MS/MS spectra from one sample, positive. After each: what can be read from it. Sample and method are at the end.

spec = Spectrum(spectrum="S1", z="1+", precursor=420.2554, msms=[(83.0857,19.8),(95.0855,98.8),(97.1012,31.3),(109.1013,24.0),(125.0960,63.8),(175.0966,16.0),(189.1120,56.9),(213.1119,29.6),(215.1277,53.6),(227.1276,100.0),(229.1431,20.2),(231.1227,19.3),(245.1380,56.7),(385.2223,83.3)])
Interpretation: By mass alone: 109.1013 C8H13+, 97.1012 C7H13+, 95.0855 C7H11+, 83.0857 C6H11+. Retention time: 4.4 min.

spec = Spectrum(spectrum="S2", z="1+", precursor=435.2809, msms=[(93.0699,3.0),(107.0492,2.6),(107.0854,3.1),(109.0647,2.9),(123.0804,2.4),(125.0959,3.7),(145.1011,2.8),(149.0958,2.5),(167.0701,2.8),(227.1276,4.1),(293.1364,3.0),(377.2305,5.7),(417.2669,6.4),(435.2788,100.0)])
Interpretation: By mass alone: 145.1011 C11H13+, 109.0647 C7H9O+, 107.0854 C8H11+, 107.0492 C7H7O+, 93.0699 C7H9+. Retention time: 4.3 min.

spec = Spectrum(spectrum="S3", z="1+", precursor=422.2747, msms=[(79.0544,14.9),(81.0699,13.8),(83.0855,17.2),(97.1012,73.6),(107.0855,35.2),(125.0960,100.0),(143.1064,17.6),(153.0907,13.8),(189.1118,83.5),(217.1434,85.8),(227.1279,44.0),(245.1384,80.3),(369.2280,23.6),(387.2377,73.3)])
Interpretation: Main product ions: 217.1434 C11H21O4+, 189.1118 C9H17O4+. Tentative composition C20H40NO8+. Retention time: 4.1 min.

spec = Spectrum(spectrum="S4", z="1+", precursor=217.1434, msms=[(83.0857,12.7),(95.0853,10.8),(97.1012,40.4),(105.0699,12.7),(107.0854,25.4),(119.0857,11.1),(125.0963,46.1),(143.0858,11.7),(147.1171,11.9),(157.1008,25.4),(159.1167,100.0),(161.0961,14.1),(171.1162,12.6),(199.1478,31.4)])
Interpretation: Peaks explained: 107.0854 C8H11+, 105.0699 C8H9+, 97.1012 C7H13+, 83.0857 C6H11+. Ion C11H21O4+, likely [M+H]+ of C11H20O4; structure open. Retention time: 4.3 min.

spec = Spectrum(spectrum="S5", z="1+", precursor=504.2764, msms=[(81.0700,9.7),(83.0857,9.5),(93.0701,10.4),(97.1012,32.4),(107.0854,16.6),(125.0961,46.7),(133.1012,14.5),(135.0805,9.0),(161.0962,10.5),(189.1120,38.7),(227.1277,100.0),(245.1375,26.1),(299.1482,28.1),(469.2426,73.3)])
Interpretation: By mass alone: 107.0854 C8H11+, 97.1012 C7H13+, 93.0701 C7H9+, 83.0857 C6H11+, 81.0700 C6H9+. Retention time: 4.6 min.

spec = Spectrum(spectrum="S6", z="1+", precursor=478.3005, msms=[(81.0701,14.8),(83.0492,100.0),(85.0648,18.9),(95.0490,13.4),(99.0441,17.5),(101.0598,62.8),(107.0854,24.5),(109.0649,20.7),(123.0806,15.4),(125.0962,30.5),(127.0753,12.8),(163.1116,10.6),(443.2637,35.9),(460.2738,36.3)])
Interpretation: Main product ions: 101.0598 C5H9O2+, 83.0492 C5H7O+. Tentative composition C23H44NO9+. Confidence 0.85. Retention time: 4.3 min.

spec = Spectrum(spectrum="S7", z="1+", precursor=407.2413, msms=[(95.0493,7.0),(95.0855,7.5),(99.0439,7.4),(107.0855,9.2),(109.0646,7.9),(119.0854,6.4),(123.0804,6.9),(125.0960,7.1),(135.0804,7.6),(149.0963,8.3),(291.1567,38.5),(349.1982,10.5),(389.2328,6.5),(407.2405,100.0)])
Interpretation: By mass alone: 149.0963 C10H13O+, 109.0646 C7H9O+, 107.0855 C8H11+, 99.0439 C5H7O2+, 95.0855 C7H11+. Retention time: 4.2 min.

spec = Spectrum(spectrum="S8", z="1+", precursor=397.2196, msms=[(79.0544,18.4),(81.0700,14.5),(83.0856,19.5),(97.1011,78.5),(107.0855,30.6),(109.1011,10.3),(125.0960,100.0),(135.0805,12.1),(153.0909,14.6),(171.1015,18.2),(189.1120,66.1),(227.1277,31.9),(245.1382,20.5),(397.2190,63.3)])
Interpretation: Tentative composition C19H34NaO7+. This ion alone may not settle the call. Confidence 0.54. Retention time: 4.3 min.

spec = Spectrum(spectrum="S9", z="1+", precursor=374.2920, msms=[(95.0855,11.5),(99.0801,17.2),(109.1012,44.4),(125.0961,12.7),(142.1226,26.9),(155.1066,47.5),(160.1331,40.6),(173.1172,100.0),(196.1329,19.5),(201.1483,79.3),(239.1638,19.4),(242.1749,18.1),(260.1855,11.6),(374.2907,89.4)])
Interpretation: Tentative composition C20H40NO5+. Confidence 0.79. Retention time: 4.3 min.

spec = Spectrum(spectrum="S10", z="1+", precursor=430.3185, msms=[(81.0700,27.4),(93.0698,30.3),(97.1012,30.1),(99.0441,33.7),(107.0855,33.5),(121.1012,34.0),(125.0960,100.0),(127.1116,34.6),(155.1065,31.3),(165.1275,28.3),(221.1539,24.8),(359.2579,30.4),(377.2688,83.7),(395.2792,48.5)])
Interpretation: Assigned ions: 395.2792 C23H39O5+, 377.2688 C23H37O4+, 155.1065 C9H15O2+, 127.1116 C8H15O+, 107.0855 C8H11+, 99.0441 C5H7O2+. Ion C23H44NO6+, likely [M+NH4]+ of C23H40O6; structure open. Confidence 0.90. Retention time: 4.5 min.

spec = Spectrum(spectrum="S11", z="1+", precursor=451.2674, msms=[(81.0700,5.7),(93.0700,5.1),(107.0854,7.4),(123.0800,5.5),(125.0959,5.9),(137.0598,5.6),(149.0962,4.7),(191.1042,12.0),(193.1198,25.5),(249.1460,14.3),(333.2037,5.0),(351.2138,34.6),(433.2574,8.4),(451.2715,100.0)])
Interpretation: Formula candidates: C23H40NaO7+ 0.31. Neutral losses: H2O to 433.2574. By mass alone: 149.0962 C10H13O+, 137.0598 C8H9O2+, 107.0854 C8H11+, 93.0700 C7H9+, 81.0700 C6H9+. Retention time: 4.5 min.

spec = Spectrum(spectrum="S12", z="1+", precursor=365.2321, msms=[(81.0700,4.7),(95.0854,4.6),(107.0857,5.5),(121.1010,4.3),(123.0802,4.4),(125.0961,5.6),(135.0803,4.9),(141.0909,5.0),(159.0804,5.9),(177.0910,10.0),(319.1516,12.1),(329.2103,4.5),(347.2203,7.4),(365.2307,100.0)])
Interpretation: Fragments: 347.2203 C21H31O4+, 177.0910 C11H13O2+, 159.0804 C11H11O+. Tentative composition C21H33O5+. Confidence 0.77. Retention time: 4.4 min.

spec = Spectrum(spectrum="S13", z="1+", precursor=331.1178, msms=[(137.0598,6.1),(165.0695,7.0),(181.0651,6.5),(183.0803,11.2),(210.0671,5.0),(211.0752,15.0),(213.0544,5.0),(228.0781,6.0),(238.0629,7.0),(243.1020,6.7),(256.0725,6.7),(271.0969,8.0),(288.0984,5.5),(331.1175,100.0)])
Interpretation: Ion C18H19O6+, likely [M+H]+ of C18H18O6; structure open. This scan alone may not settle the call. Confidence 0.78. Retention time: 4.3 min.

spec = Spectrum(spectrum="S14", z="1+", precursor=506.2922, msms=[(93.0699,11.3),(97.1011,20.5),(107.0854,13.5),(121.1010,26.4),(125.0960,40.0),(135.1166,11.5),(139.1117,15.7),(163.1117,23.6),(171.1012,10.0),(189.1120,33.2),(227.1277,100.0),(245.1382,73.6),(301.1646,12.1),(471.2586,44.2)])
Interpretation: By mass alone: 163.1117 C11H15O+, 139.1117 C9H15O+, 135.1166 C10H15+, 107.0854 C8H11+, 97.1011 C7H13+. Retention time: 4.3 min.

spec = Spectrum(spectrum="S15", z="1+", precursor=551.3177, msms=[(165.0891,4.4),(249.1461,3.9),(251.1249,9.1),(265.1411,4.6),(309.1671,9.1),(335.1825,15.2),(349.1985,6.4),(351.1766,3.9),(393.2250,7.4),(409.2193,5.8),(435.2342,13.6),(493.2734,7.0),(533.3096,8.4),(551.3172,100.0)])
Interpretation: Assigned ions: 435.2342 C22H36NaO7+, 335.1825 C17H28NaO5+. Tentative composition C28H48NaO9+. Confidence 0.57. Retention time: 4.2 min.

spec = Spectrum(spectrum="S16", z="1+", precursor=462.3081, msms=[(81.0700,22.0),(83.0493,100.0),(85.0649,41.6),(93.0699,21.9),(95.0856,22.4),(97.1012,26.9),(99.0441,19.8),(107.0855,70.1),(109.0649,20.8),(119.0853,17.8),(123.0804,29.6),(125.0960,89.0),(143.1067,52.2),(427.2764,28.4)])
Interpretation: By mass alone: 143.1067 C8H15O2+, 107.0855 C8H11+, 97.1012 C7H13+, 85.0649 C5H9O+, 83.0493 C5H7O+. Retention time: 4.3 min.

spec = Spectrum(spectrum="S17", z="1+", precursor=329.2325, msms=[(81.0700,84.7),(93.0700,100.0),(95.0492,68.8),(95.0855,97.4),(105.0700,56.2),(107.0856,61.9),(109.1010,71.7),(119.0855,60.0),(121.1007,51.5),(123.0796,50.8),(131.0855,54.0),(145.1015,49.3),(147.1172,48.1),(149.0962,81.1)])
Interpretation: Ion C18H33O5+, likely [M+H]+ of C18H32O5; structure open. This scan alone may not settle the call. Confidence 0.82. Retention time: 4.4 min.

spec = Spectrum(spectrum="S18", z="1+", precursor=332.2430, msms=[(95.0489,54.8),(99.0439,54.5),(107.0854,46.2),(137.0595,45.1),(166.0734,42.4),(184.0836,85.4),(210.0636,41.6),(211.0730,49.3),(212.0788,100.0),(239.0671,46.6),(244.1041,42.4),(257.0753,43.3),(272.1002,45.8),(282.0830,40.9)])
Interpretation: Tentative composition C17H34NO5+. This scan alone may not settle the call. Retention time: 4.3 min.

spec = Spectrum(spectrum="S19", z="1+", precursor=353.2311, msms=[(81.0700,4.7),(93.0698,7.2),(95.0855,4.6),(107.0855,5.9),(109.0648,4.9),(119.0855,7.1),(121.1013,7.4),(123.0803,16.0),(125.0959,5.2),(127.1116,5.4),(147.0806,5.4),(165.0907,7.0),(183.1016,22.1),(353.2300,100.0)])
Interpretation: Tentative composition C20H33O5+. Confidence 0.69. Retention time: 4.2 min.

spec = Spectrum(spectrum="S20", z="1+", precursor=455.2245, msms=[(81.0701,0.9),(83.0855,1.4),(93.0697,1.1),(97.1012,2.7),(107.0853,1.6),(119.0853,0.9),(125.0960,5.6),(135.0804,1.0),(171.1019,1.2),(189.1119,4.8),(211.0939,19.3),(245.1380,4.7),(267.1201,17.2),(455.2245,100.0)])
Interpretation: Fragment formulas: 267.1201 C12H20NaO5+, 245.1380 C12H21O5+, 211.0939 C9H16NaO4+, 189.1119 C9H17O4+, 107.0853 C8H11+, 97.1012 C7H13+. Tentative composition C21H36NaO9+. Retention time: 4.3 min.

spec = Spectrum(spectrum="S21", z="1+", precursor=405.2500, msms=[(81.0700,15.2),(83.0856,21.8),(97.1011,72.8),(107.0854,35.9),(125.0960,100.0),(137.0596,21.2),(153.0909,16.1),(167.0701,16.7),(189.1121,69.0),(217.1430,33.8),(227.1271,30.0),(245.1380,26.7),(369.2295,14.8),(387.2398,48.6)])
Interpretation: Peaks explained: 189.1121 C9H17O4+, 97.1011 C7H13+. Tentative composition C20H37O8+. Retention time: 4.2 min.

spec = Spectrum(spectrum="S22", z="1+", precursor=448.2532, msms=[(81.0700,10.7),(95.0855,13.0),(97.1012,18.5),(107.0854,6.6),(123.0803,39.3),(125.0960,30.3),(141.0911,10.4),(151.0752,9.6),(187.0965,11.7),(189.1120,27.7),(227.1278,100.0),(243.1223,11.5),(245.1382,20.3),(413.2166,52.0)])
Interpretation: Fragment formulas: 413.2166 C21H33O8+, 245.1382 C12H21O5+, 227.1278 C12H19O4+, 189.1120 C9H17O4+, 97.1012 C7H13+, 95.0855 C7H11+. Tentative composition C21H38NO9+. Retention time: 4.1 min.

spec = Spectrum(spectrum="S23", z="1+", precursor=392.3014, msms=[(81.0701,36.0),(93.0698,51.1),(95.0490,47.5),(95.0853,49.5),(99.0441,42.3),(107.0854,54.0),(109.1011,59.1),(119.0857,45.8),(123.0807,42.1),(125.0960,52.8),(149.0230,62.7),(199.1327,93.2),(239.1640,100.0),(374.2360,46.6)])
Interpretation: By mass alone: 109.1011 C8H13+, 107.0854 C8H11+, 95.0853 C7H11+, 95.0490 C6H7O+, 93.0698 C7H9+. Retention time: 4.2 min.

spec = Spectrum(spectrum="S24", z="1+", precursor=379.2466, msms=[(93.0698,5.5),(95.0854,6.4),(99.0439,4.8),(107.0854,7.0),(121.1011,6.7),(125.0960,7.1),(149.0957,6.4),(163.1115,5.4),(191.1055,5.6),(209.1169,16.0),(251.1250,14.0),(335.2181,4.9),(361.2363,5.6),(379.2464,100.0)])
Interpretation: Fragment formulas: 209.1169 C12H17O3+, 149.0957 C10H13O+, 107.0854 C8H11+, 95.0854 C7H11+. Ion C22H35O5+, likely [M+H]+ of C22H34O5; structure open. Confidence 0.82. Retention time: 4.5 min.

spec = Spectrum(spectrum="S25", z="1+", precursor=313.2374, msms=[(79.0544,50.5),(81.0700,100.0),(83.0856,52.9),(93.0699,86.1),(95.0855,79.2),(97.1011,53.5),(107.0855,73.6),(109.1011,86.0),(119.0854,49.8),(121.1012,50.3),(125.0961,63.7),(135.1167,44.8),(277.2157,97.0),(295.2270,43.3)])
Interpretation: Fragments: 277.2157 C18H29O2+, 93.0699 C7H9+, 81.0700 C6H9+. Ion C18H33O4+, likely [M+H]+ of C18H32O4; structure open. Confidence 0.80. Retention time: 4.2 min.

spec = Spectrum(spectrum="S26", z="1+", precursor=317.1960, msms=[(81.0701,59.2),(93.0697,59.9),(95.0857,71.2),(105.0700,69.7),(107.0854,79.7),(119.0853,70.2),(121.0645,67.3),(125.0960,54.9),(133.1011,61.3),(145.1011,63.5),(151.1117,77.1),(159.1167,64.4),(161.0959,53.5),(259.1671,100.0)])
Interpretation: Tentative composition C16H29O6+. This scan alone may not settle the call. Confidence 0.85. Retention time: 4.6 min.

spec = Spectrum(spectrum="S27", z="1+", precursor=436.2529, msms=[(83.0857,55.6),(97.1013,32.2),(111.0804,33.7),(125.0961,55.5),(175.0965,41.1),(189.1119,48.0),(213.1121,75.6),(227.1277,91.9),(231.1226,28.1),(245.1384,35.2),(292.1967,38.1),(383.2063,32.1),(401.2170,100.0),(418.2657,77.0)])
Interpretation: Main product ions: 401.2170 C20H33O8+, 227.1277 C12H19O4+, 213.1121 C11H17O4+, 189.1119 C9H17O4+, 175.0965 C8H15O4+, 83.0857 C6H11+. Tentative composition C20H38NO9+. Retention time: 4.1 min.

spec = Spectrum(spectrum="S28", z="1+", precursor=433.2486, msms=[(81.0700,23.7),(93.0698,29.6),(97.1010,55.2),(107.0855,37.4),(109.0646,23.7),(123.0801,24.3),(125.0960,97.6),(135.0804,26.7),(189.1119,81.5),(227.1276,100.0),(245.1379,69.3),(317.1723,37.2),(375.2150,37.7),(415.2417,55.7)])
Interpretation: Reads as magnesium adduct ion (MgC18H39N3O5S+). Confidence 0.54. Retention time: 4.3 min.

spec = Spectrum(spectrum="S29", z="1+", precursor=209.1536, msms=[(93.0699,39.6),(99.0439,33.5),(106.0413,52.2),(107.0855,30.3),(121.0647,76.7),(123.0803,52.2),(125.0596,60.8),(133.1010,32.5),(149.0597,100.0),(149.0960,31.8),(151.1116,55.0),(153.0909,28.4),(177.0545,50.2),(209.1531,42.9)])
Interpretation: Peaks explained: 151.1116 C10H15O+, 125.0596 C7H9O2+, 121.0647 C8H9O+. Ion C13H21O2+, likely [M+H]+ of C13H20O2; structure open. Confidence 0.90. Retention time: 4.2 min.

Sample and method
Study organism: Homo sapiens
Instrument: Q Exactive
Material: surface swab
Extract: ethanol
Setting: house
Data set: Homechem LCMS data
